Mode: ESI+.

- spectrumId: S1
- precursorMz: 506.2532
506.2482 (15) C30H36NO6+ (precursor)
489.2234 (100) C30H33O6+ loss of NH3
487.6652 (1)
383.1520 (5)
369.1680 (12) C22H25O5+
365.2660 (6)
293.0988 (2)
249.1116 (17) C14H17O4+
203.1049 (1)
129.0534 (2)
119.0490 (4)
105.0700 (24) C8H9+
104.1152 (1)
59.0630 (1)
Annotation: Ion formula probably C30H36NO6+. Confidence 0.57. Observed at 1.5 min.

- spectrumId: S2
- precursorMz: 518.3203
518.3181 (100) C24H50NNaO7P+ (precursor)
459.2482 (49) C21H41NaO7P+ loss of C3H9N
415.2070 (1)
313.2743 (15) C19H37O3+
257.2504 (1)
146.9822 (6) C2H5NaO4P+
119.0866 (2)
104.1065 (2) C5H14NO+
86.0966 (1)
Annotation: A weak lead: LPC 16:0, C24H50NO7P, [M+Na]+. Confidence 0.63. Observed at 1.5 min.

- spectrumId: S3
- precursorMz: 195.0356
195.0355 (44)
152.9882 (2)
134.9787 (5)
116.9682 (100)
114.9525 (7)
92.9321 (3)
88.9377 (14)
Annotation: Reads as inorganic or metal-containing ion. Confidence 0.80. Observed at 1.5 min.

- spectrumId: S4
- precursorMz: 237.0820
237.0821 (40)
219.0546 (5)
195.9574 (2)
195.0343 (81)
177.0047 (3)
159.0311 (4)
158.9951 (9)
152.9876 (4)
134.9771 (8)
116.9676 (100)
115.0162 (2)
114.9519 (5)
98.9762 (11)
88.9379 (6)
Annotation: Reads as calcium adduct ion (CaC8H21O3S+). Confidence 0.93. Observed at 1.5 min.

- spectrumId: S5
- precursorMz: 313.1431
313.1452 (35) C19H21O4+ (precursor)
295.1936 (9)
252.9574 (11)
205.0856 (45) C12H13O3+
149.0237 (94) C8H5O3+
119.0899 (10)
118.0855 (6)
91.0550 (100) C7H7+
59.0634 (1)
Annotation: [M+H]+ of C19H20O4; probably Benzyl butyl phthalate, CCCCOC(=O)c1ccccc1C(=O)OCc1ccccc1 or a near isomer. Likely class: Benzene and substituted derivatives. Confidence 0.80. Observed at 1.5 min.
Structure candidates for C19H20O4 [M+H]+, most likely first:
  Benzyl butyl phthalate, CCCCOC(=O)c1ccccc1C(=O)OCc1ccccc1: 0.44
  something else: 0.56

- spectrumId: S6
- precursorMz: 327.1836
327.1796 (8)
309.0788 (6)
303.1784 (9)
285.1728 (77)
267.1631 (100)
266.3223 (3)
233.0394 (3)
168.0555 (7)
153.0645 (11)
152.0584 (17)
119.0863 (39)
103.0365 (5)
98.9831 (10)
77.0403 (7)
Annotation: Losses from the precursor: C2H2O to 285.1728, C2H4O2 to 267.1631. Fragments with one fitting formula: 119.0863 C9H11+. Observed at 1.5 min.

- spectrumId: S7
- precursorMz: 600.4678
600.4647 (100) C30H66NO10+ (precursor)
598.5333 (1)
583.4391 (6) C30H63O10+ loss of NH3
415.2523 (40) C18H39O10+
371.2262 (2) C16H35O9+
327.2002 (1)
309.1909 (1)
283.1721 (1)
265.1637 (1)
221.1374 (2) C10H21O5+
177.1115 (7) C8H17O4+
133.0861 (12) C6H13O3+
131.0708 (1)
89.0606 (6) C4H9O2+
Annotation: [M+NH4]+ of C30H62O10; probably Polidocanol, CCCCCCCCCCCCOCCOCCOCCOCCOCCOCCOCCOCCOCCO or a near isomer. Confidence 0.85. Observed at 1.6 min.
Structure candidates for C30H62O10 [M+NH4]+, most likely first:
  Polidocanol, CCCCCCCCCCCCOCCOCCOCCOCCOCCOCCOCCOCCOCCO: 0.85
  something else: 0.15

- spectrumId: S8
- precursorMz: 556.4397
556.4399 (100) C28H62NO9+ (precursor)
554.6571 (1)
539.4143 (12) C28H59O9+ loss of NH3
498.3469 (1)
415.2850 (1)
371.2271 (60) C16H35O9+
353.2165 (1)
327.2005 (3) C14H31O8+
283.1751 (2)
265.1647 (1)
221.1372 (3) C10H21O5+
177.1114 (9) C8H17O4+
133.0859 (16) C6H13O3+
89.0607 (9) C4H9O2+
Annotation: [M+NH4]+ of C28H58O9; probably Octaethylene glycol monododecyl ether, CCCCCCCCCCCCOCCOCCOCCOCCOCCOCCOCCOCCO or a near isomer. Likely class: Organooxygen compounds. Confidence 0.71. Observed at 1.6 min.
Structure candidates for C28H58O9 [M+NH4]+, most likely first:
  Octaethylene glycol monododecyl ether, CCCCCCCCCCCCOCCOCCOCCOCCOCCOCCOCCOCCO: 0.71
  something else: 0.29

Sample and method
Method: positive ion mode
Run type: pooled QC
Data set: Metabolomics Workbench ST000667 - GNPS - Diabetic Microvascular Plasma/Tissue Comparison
Keywords: Metabolomics Workbench, ST000667, MS analysis
